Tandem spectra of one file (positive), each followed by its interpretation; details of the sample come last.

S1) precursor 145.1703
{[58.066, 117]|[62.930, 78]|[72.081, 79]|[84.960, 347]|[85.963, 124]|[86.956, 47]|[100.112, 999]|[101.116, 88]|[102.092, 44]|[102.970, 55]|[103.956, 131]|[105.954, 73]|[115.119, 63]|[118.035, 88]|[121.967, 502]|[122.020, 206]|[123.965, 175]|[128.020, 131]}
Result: C8H21N2+; most likely C8H20N2 as [M+H]+. No structure assigned. Some main peaks are unassigned, so the spectrum may be mixed. It comes off at 2.6 min.

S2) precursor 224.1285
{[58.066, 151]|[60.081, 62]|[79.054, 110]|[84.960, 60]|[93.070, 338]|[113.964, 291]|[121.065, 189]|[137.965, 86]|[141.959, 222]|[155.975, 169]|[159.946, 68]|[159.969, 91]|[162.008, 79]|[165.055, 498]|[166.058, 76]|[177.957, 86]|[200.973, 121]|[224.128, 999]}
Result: Ion formula C12H18NO3+; adduct and structure open. It comes off at 2.7 min.

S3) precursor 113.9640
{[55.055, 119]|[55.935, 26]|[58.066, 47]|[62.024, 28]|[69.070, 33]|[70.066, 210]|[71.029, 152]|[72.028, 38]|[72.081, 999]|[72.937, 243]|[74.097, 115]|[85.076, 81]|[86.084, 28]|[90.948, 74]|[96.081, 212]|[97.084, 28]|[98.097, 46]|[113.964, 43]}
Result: Unknown. It comes off at 2.7 min.

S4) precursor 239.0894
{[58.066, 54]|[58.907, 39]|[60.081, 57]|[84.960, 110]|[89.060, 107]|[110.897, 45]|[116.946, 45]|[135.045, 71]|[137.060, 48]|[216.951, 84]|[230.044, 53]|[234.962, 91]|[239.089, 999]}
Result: Ion formula C10H16NaO5+; adduct and structure open. Another ion of the same compound would help confirm this. It comes off at 2.7 min.

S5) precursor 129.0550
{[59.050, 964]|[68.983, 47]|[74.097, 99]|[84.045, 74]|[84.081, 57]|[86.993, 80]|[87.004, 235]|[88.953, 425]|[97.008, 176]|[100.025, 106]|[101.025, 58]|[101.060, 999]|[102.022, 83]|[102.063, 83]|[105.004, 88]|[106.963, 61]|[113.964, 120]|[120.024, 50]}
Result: Ion formula probably C6H9O3+. May be an in-source fragment. Estimated probability 0.79. It comes off at 2.8 min.
Peak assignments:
  59.050 C3H7O+
  101.060 C5H9O2+

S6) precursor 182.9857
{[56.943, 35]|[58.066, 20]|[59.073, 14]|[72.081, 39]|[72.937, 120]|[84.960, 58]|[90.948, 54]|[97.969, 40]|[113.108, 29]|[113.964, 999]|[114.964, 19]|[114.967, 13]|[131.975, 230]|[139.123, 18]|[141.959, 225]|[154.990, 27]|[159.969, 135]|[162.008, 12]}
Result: Reads as inorganic or metal-containing ion. Estimated probability 0.80. It comes off at 2.8 min.

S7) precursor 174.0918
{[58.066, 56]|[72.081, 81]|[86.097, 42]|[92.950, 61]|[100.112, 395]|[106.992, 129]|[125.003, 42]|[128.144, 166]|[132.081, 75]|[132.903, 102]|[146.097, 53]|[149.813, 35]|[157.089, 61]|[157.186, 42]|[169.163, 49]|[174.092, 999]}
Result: Ion formula probably C11H12NO+. This scan alone may not settle the call. It comes off at 2.8 min.

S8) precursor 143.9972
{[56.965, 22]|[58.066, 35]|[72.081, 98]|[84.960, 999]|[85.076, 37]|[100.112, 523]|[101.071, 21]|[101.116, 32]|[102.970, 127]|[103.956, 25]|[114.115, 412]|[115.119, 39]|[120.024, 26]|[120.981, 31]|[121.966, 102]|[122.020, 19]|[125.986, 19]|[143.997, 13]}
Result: Not annotated. It comes off at 2.9 min.

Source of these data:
Instrument: Q Exactive
Run details: run type: blank
Data set: U19 T1000 Serum Untargeted Metabolomics
